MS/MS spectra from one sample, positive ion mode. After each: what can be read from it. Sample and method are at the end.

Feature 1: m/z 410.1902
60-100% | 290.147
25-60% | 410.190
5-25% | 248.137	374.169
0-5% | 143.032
Likely formula C17H29N3O7 ([M+Na]+, ion C17H29N3NaO7+). This ion alone may not settle the call. (p = 0.81). It comes off at 82 s.
Assigned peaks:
m/z 248.137 C11H19N3NaO2+
m/z 290.147 C13H21N3NaO3+
m/z 410.190 C17H29N3NaO7+ precursor

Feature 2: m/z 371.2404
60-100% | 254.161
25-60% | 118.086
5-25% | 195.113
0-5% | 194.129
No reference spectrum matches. No confident formula. By mass alone: 118.086 C5H12NO2+. It comes off at 142 s.

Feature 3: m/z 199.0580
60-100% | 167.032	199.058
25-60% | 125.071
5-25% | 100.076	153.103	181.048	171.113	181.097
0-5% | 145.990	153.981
Best ion formula, uncertain: C7H12NaO5+. (p = 0.53). It comes off at 77 s.
Assigned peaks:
m/z 167.032 C6H8NaO4+
m/z 181.048 C7H10NaO4+
m/z 199.058 C7H12NaO5+ precursor

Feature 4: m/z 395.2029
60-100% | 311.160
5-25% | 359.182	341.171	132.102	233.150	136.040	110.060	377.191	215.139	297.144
Likely formula C16H30N2O9 ([M+H]+, ion C16H31N2O9+). Class: Carboxylic acids and derivatives. (p = 0.87). It comes off at 203 s.
Assigned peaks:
m/z 110.060 C6H8NO+
m/z 132.102 C6H14NO2+
m/z 136.040 C7H6NO2+
m/z 215.139 C10H19N2O3+
m/z 233.150 C10H21N2O4+
m/z 297.144 C14H21N2O5+
m/z 311.160 C15H23N2O5+
m/z 341.171 C16H25N2O6+
m/z 359.182 C16H27N2O7+
m/z 377.191 C16H29N2O8+

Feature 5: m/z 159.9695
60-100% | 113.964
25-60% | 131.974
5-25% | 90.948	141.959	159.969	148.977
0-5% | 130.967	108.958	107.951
Likely inorganic or metal-containing ion. (p = 0.80). It comes off at 152 s.

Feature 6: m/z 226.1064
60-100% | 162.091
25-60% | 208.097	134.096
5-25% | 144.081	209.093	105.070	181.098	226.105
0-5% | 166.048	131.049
Best ion formula, uncertain: C11H16NO4+. This ion alone may not settle the call. (p = 0.60). It comes off at 110 s.
Assigned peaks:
m/z 105.070 C8H9+
m/z 131.049 C9H7O+
m/z 134.096 C9H12N+
m/z 144.081 C10H10N+
m/z 162.091 C10H12NO+
m/z 208.097 C11H14NO3+
m/z 226.105 C11H16NO4+ precursor

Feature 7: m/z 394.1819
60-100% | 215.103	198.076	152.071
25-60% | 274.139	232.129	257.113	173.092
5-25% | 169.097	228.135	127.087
Best ion formula, uncertain: C15H28N3O9+. (p = 0.51). It comes off at 107 s.
Assigned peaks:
m/z 127.087 C6H11N2O+
m/z 152.071 C8H10NO2+
m/z 169.097 C8H13N2O2+
m/z 173.092 C7H13N2O3+
m/z 198.076 C9H12NO4+
m/z 215.103 C9H15N2O4+
m/z 228.135 C10H18N3O3+
m/z 232.129 C9H18N3O4+
m/z 257.113 C11H17N2O5+
m/z 274.139 C11H20N3O5+

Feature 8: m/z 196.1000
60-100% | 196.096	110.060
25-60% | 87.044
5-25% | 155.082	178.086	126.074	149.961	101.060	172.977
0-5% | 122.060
Likely formula C10H13NO3 ([M+H]+, ion C10H14NO3+). (p = 0.87). It comes off at 75 s.
Assigned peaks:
m/z 87.044 C4H7O2+
m/z 101.060 C5H9O2+
m/z 110.060 C6H8NO+
m/z 122.060 C7H8NO+
m/z 178.086 C10H12NO2+
m/z 196.096 C10H14NO3+ precursor

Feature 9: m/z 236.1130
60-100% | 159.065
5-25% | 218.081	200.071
Likely triacetin, CC(=O)OCC(COC(C)=O)OC(C)=O or a close isomer (C9H14O6, [M+NH4]+). (p = 0.82). It comes off at 175 s.
Possible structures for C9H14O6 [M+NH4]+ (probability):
triacetin, CC(=O)OCC(COC(C)=O)OC(C)=O (45%)
something else (55%)
Assigned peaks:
m/z 159.065 C7H11O4+

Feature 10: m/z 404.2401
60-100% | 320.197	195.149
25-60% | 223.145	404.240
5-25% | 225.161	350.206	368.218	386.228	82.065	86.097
Likely formula C18H33N3O7 ([M+H]+, ion C18H34N3O7+). (p = 0.89). It comes off at 223 s.
Assigned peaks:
m/z 82.065 C5H8N+
m/z 86.097 C5H12N+
m/z 195.149 C11H19N2O+
m/z 223.145 C12H19N2O2+
m/z 225.161 C12H21N2O2+
m/z 320.197 C17H26N3O3+
m/z 350.206 C18H28N3O4+
m/z 368.218 C18H30N3O5+
m/z 386.228 C18H32N3O6+
m/z 404.240 C18H34N3O7+ precursor

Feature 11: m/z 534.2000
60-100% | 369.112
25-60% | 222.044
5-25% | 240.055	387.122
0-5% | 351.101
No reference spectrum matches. Candidate ion formulas, none certain: C25H33N3O8P+ 0.14. It comes off at 89 s.

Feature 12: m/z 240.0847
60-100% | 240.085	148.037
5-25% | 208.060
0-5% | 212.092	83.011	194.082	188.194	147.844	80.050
Best ion formula, uncertain: C9H15NNaO5+. This ion alone may not settle the call. (p = 0.66). It comes off at 129 s.
Assigned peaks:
m/z 83.011 C2H4NaO2+
m/z 148.037 C6H7NNaO2+
m/z 240.085 C9H15NNaO5+ precursor

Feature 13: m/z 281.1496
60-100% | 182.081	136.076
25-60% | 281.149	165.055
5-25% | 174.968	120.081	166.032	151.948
Likely formula C14H20N2O4 ([M+H]+, ion C14H21N2O4+). (p = 0.95). It comes off at 203 s.
Possible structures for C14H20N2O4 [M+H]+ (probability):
Val-Tyr, CC(C)C(N)C(=O)NC(Cc1ccc(O)cc1)C(=O)O (13%)
2-(5-aminopentanoylamino)-3-(4-hydroxyphenyl)propanoic acid, NCCCCC(=O)NC(Cc1ccc(O)cc1)C(=O)O (9%)
Tyrosyl-Valine, CC(C)C(NC(=O)C(N)Cc1ccc(O)cc1)C(=O)O (6%)
something else (72%)
Assigned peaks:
m/z 120.081 C8H10N+
m/z 136.076 C8H10NO+
m/z 165.055 C9H9O3+
m/z 182.081 C9H12NO3+
m/z 281.149 C14H21N2O4+ precursor

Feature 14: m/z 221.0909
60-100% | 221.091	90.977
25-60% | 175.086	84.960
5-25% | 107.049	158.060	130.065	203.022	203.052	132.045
Best ion formula, uncertain: C9H14N2NaO3+. This ion alone may not settle the call. It comes off at 129 s.

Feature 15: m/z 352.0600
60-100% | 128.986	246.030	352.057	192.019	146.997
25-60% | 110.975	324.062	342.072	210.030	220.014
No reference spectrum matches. No confident formula. It comes off at 81 s.

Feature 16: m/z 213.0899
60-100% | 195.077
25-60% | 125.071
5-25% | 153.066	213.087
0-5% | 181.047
Best ion formula, uncertain: C9H13N2O4+. (p = 0.82). It comes off at 79 s.
Assigned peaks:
m/z 125.071 C6H9N2O+
m/z 153.066 C7H9N2O2+
m/z 195.077 C9H11N2O3+
m/z 213.087 C9H13N2O4+ precursor

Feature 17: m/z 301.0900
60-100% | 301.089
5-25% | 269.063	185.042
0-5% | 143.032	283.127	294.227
Best ion formula, uncertain: C11H18NaO8+. (p = 0.62). It comes off at 122 s.
Assigned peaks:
m/z 143.032 C4H8NaO4+
m/z 185.042 C6H10NaO5+
m/z 269.063 C10H14NaO7+
m/z 301.089 C11H18NaO8+ precursor

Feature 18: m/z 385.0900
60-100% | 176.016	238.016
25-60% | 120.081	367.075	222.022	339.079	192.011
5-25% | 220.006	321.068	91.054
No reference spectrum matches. No confident formula. By mass alone: 120.081 C8H10N+, 91.054 C7H7+. Often a marker: 120.081 (phenylalanine immonium); isomers are possible. It comes off at 91 s.

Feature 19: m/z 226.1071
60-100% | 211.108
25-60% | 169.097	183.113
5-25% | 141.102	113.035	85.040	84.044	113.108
Best ion formula, uncertain: C11H16NO4+. A better scan would help confirm this. Some main peaks are unassigned, so the spectrum may be mixed. It comes off at 176 s.

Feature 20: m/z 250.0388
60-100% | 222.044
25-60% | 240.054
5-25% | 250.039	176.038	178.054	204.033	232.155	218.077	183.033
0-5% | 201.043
Likely calcium adduct ion: CaC10H12NO4+. (p = 0.94). It comes off at 89 s.

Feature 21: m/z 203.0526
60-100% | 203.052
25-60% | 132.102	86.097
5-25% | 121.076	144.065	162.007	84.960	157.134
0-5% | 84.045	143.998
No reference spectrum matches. No confident formula. By mass alone: 84.045 C4H6NO+. It comes off at 107 s.

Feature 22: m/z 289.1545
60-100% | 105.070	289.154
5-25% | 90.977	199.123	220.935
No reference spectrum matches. Candidate ion formulas, none certain: C16H21N2O3+ 0.69. If right, neutral C16H20N2O3, [M+H]+. Under C16H21N2O3+: main product ions: 199.123 C13H15N2+, 105.070 C8H9+. It comes off at 214 s.

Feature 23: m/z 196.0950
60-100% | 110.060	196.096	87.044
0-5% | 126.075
Likely formula C10H13NO3 ([M+H]+, ion C10H14NO3+). (p = 0.88). It comes off at 92 s.
Assigned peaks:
m/z 87.044 C4H7O2+
m/z 110.060 C6H8NO+
m/z 196.096 C10H14NO3+ precursor

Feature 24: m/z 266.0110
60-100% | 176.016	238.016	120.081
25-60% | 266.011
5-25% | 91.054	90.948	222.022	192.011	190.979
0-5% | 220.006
Likely iron adduct ion: FeC10H12NO4+. (p = 0.74). It comes off at 93 s.

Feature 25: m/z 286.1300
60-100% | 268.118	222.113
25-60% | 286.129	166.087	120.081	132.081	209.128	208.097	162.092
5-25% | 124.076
Best ion formula, uncertain: C13H20NO6+. (p = 0.80). It comes off at 112 s.
Assigned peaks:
m/z 120.081 C8H10N+
m/z 124.076 C7H10NO+
m/z 132.081 C9H10N+
m/z 162.092 C10H12NO+
m/z 166.087 C9H12NO2+
m/z 208.097 C11H14NO3+
m/z 222.113 C12H16NO3+
m/z 268.118 C13H18NO5+
m/z 286.129 C13H20NO6+ precursor

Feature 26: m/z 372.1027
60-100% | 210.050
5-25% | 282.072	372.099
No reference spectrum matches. Candidate ion formulas, none certain: C18H18N3O4S+ 0.18. Mass differences fit C6H10O5 to 210.050. It comes off at 117 s.

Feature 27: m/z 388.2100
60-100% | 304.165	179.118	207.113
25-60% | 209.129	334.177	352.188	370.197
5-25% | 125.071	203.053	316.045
Likely formula C17H29N3O7 ([M+H]+, ion C17H30N3O7+). Class: Carboxylic acids and derivatives. (p = 0.83). It comes off at 93 s.
Possible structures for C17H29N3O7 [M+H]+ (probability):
O=C(CNCCCCC1NC(=O)C2CCCN2C1=O)C(O)C(O)C(O)CO (in silico) (20%)
something else (80%)
Assigned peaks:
m/z 125.071 C6H9N2O+
m/z 179.118 C10H15N2O+
m/z 207.113 C11H15N2O2+
m/z 209.129 C11H17N2O2+
m/z 304.165 C16H22N3O3+
m/z 334.177 C17H24N3O4+
m/z 352.188 C17H26N3O5+
m/z 370.197 C17H28N3O6+

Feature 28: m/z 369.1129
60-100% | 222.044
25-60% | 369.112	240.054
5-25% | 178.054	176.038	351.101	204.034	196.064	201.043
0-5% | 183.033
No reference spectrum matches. Candidate ion formulas, none certain: C16H21N2O6S+ 0.24. It comes off at 92 s.

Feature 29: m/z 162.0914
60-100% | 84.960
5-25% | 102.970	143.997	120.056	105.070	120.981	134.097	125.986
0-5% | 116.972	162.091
Ion formula C10H12NO+; adduct and structure open. Possibly formed in the source. Some main peaks are unassigned, so the spectrum may be mixed. It comes off at 207 s.

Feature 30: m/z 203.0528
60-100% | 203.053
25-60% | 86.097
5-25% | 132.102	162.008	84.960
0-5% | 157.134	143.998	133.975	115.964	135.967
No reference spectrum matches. No confident formula. It comes off at 195 s.

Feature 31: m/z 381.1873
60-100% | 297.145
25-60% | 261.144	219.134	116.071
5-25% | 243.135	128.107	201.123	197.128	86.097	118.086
Likely formula C15H28N2O9 ([M+H]+, ion C15H29N2O9+). (p = 0.75). It comes off at 178 s.
Assigned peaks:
m/z 86.097 C5H12N+
m/z 116.071 C5H10NO2+
m/z 118.086 C5H12NO2+
m/z 128.107 C7H14NO+
m/z 197.128 C10H17N2O2+
m/z 201.123 C9H17N2O3+
m/z 219.134 C9H19N2O4+
m/z 243.135 C11H19N2O4+
m/z 261.144 C11H21N2O5+
m/z 297.145 C14H21N2O5+

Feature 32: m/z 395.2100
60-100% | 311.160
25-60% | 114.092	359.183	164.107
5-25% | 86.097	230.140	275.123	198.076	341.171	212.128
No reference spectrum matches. No confident formula. By mass alone: 164.107 C10H14NO+, 114.092 C6H12NO+, 86.097 C5H12N+. Often a marker: 86.097 (leucine or isoleucine immonium); isomers are possible. It comes off at 90 s.

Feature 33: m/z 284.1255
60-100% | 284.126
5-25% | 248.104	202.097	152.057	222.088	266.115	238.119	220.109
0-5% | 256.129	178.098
Best ion formula, uncertain: C12H18N3O5+. A better scan would help confirm this. (p = 0.79). It comes off at 127 s.
Assigned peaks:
m/z 178.098 C9H12N3O+
m/z 202.097 C11H12N3O+
m/z 220.109 C11H14N3O2+
m/z 222.088 C10H12N3O3+
m/z 238.119 C11H16N3O3+
m/z 248.104 C12H14N3O3+
m/z 256.129 C11H18N3O4+
m/z 284.126 C12H18N3O5+ precursor

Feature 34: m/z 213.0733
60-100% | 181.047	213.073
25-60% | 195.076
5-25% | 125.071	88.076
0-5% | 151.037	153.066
Likely formula C8H14O5 ([M+Na]+, ion C8H14NaO5+). (p = 0.84). It comes off at 105 s.
Assigned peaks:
m/z 151.037 C6H8NaO3+
m/z 181.047 C7H10NaO4+
m/z 213.073 C8H14NaO5+ precursor

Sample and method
MS platform: Q-Exactive
Preparation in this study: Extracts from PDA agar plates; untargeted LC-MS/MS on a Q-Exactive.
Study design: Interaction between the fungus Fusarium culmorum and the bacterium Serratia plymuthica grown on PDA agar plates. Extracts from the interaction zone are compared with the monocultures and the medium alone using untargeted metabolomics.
Sample: medium: PDA agar; run type: medium control
Project: Fusarium - Serratia Interaction
Tags: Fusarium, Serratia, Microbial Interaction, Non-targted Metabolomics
